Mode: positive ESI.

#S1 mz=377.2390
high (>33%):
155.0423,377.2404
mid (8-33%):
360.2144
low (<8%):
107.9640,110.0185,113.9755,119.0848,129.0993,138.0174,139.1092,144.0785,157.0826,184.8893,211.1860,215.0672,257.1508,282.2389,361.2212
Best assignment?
C19H34N2NaO4+; most likely C19H34N2O4 as [M+Na]+. No structure assigned. Confidence 0.78. RT = 9.5 min.
Annotated peaks: 377.2404: C19H34N2NaO4+ (precursor); 157.0826: C6H14NaO3+; 155.0423: C4H8N2NaO3+; 139.1092: C7H16NaO+; 138.0174: C6H4NO3+; 119.0848: C9H11+

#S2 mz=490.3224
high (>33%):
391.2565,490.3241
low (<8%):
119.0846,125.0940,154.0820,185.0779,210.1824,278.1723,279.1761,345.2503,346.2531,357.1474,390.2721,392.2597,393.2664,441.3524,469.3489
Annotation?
C25H45N3NaO5+; most likely C25H45N3O5 as [M+Na]+. No structure assigned. Confidence 0.77. RT = 9.9 min.
Annotated peaks: 490.3241: C25H45N3NaO5+ (precursor); 391.2565: C22H35N2O4+; 278.1723: C16H24NO3+; 185.0779: C7H14NaO4+; 119.0846: C9H11+

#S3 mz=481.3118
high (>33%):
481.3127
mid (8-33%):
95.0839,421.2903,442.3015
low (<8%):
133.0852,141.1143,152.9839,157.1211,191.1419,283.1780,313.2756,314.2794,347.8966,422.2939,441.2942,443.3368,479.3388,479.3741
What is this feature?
Mass differences fit C2H4O2 to 421.2903. Low-mass fragments fit 157.1211 C9H17O2+, 133.0852 C6H13O3+. Often a marker: 133.0852 (polyethylene glycol unit); isomers are possible. RT = 12.7 min

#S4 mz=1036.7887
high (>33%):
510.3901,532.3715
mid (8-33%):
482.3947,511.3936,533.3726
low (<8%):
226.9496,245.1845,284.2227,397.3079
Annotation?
Tentative composition C56H106N7O10+. This ion alone may not settle the call. Some main peaks are unassigned, so the spectrum may be mixed. RT = 11.4 min

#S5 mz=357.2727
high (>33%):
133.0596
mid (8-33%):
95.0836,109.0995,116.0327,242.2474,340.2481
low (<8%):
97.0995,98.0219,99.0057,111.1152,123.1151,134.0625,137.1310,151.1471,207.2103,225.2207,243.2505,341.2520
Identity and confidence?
Tentative composition C19H37N2O4+. This ion alone may not settle the call. Confidence 0.79. RT = 10.3 min.
Annotated peaks: 225.2207: C15H29O+; 133.0596: C4H9N2O3+; 123.1151: C9H15+; 116.0327: C4H6NO3+; 111.1152: C8H15+; 109.0995: C8H13+; 97.0995: C7H13+

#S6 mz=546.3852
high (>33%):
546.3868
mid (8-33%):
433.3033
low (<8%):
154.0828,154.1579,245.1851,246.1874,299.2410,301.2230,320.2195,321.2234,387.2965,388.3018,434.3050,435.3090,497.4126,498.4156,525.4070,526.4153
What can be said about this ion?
C29H53N3NaO5+; most likely C29H53N3O5 as [M+Na]+. No structure assigned. Confidence 0.70. RT = 11.8 min.
Annotated peaks: 546.3868: C29H53N3NaO5+ (precursor); 320.2195: C19H30NO3+; 154.0828: C6H13NNaO2+

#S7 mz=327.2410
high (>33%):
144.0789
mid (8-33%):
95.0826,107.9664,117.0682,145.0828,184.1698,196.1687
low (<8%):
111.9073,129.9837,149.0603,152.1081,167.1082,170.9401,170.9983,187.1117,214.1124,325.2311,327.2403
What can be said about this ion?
C21H31N2O+; most likely C21H30N2O as [M+H]+. No structure assigned. Confidence 0.76. RT = 11.1 min.
Annotated peaks: 327.2403: C21H31N2O+ (precursor); 196.1687: C12H22NO+; 144.0789: C10H10N+; 117.0682: C9H9+

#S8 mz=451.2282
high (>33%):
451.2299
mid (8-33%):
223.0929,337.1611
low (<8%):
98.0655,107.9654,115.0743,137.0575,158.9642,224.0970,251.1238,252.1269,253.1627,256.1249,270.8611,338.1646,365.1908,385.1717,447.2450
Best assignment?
C22H36NaO8+; most likely C22H36O8 as [M+Na]+. No structure assigned. Confidence 0.89. RT = 11.2 min.
Annotated peaks: 451.2299: C22H36NaO8+ (precursor); 365.1908: C18H30NaO6+; 253.1627: C11H25O6+; 251.1238: C12H20NaO4+; 223.0929: C10H16NaO4+; 115.0743: C6H11O2+

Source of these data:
Sample origin: Xenorhabdus
Instrument: impact
Preparation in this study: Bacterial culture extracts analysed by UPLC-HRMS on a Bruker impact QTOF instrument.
Study: Xenorhabdus Photorhabdus GoetheUni
Repository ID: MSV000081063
